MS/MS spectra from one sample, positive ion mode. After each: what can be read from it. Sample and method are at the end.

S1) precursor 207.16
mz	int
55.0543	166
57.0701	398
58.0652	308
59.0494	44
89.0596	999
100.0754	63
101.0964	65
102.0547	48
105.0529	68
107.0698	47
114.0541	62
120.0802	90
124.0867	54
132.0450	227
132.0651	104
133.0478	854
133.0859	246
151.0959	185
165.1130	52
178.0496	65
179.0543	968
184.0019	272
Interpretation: Low-mass fragments fit 165.1130 C8H13N4+, 133.0859 C6H13O3+, 124.0867 C6H10N3+, 101.0964 C6H13O+, 89.0596 C4H9O2+, 58.0652 C3H8N+, 57.0701 C4H9+. No formula scored well. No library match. It comes off at 635 s.

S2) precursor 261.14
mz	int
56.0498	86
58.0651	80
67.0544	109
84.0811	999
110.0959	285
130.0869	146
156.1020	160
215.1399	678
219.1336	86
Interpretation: Low-mass fragments fit 156.1020 C8H14NO2+, 84.0811 C5H10N+, 67.0544 C5H7+, 58.0651 C3H8N+, 56.0498 C3H6N+. No formula scored well. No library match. It comes off at 635 s.

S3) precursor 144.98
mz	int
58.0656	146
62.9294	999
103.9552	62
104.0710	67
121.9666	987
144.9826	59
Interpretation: Likely inorganic or metal-containing ion. Confidence 0.80. It comes off at 635 s.

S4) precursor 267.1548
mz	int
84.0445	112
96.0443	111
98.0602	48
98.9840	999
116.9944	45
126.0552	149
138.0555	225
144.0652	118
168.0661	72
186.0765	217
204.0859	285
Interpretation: No formula scored well. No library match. It comes off at 636 s.

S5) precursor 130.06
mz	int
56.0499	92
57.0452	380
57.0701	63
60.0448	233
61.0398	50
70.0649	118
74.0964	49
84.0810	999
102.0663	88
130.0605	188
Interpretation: Low-mass fragments fit 102.0663 C3H8N3O+, 60.0448 C2H6NO+, 57.0452 C2H5N2+, 56.0499 C3H6N+. No formula scored well. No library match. It comes off at 636 s.

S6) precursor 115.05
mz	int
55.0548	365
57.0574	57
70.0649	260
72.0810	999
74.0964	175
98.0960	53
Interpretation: No formula scored well. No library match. It comes off at 636 s.

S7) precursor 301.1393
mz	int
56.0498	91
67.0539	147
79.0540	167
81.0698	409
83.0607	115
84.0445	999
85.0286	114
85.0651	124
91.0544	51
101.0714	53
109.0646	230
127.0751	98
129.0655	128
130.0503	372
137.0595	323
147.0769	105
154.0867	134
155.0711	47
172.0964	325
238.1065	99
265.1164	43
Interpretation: Low-mass fragments fit 172.0964 C8H14NO3+, 154.0867 C8H12NO2+, 147.0769 C5H11N2O3+, 130.0503 C5H8NO3+, 129.0655 C5H9N2O2+, 127.0751 C7H11O2+, 109.0646 C7H9O+, 101.0714 C4H9N2O+, 91.0544 C7H7+, 85.0651 C5H9O+, 85.0286 C4H5O2+, 84.0445 C4H6NO+, 83.0607 C4H7N2+, 81.0698 C6H9+, 79.0540 C6H7+, 67.0539 C5H7+, 56.0498 C3H6N+. No formula scored well. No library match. It comes off at 636 s.

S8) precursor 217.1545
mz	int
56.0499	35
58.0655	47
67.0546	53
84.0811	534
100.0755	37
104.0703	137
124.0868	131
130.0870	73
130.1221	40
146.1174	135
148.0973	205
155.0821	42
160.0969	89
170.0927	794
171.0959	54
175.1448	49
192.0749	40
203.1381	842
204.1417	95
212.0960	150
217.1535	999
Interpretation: Low-mass fragments fit 160.0969 C7H14NO3+, 148.0973 C6H14NO3+, 146.1174 C7H16NO2+, 104.0703 C4H10NO2+, 84.0811 C5H10N+, 67.0546 C5H7+, 58.0655 C3H8N+. No formula scored well. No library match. It comes off at 637 s.

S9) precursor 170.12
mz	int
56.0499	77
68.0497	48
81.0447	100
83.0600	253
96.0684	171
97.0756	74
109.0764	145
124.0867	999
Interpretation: No formula scored well. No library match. It comes off at 637 s.

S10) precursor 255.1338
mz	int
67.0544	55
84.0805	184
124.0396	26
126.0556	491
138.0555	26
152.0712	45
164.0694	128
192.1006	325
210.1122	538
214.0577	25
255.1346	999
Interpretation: Low-mass fragments fit 84.0805 C5H10N+, 67.0544 C5H7+. No formula scored well. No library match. It comes off at 637 s.

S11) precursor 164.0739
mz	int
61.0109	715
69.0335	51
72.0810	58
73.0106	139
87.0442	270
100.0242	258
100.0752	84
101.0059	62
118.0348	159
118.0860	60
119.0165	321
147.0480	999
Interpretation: Low-mass fragments fit 118.0860 C5H12NO2+, 100.0752 C5H10NO+, 87.0442 C4H7O2+, 72.0810 C4H10N+. No formula scored well. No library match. It comes off at 638 s.

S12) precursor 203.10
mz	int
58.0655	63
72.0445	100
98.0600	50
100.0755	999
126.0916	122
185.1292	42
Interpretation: Low-mass fragments fit 58.0655 C3H8N+. No formula scored well. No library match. It comes off at 638 s.

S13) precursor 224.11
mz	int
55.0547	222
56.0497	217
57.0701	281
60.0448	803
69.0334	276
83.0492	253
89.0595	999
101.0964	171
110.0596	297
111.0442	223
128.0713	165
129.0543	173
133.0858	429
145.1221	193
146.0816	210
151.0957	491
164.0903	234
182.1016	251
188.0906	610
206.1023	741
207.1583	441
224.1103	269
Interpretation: Low-mass fragments fit 110.0596 C6H8NO+, 83.0492 C5H7O+, 69.0334 C4H5O+, 60.0448 C2H6NO+, 57.0701 C4H9+, 56.0497 C3H6N+, 55.0547 C4H7+. No formula scored well. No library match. It comes off at 638 s.

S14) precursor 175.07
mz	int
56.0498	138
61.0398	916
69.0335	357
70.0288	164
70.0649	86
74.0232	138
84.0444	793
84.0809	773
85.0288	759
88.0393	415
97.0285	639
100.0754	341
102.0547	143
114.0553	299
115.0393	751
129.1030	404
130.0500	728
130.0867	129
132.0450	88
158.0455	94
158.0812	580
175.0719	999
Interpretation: Low-mass fragments fit 130.0500 C5H8NO3+, 115.0393 C5H7O3+, 114.0553 C5H8NO2+, 102.0547 C4H8NO2+, 100.0754 C5H10NO+, 97.0285 C5H5O2+, 88.0393 C3H6NO2+, 85.0288 C4H5O2+, 84.0444 C4H6NO+, 74.0232 C2H4NO2+, 70.0649 C4H8N+, 70.0288 C3H4NO+, 69.0335 C4H5O+, 56.0498 C3H6N+. No formula scored well. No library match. It comes off at 638 s.

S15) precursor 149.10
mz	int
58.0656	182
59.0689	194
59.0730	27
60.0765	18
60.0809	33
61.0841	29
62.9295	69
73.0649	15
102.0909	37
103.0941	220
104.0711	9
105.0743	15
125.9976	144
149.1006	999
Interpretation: Composition C6H14NO3+; not identified further. The selected precursor is its M+1 isotope peak. It comes off at 638 s.

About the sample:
Sample origin: Homo sapiens
Instrument: Q Exactive
Extract: chloroform/methanol/water (1:3:1)
Smoking: NonSmoker
Method: pHILIC, Q Exactive, positive mode MS/MS
Material: urine
Clinical group: resistant hypertension patients
Project: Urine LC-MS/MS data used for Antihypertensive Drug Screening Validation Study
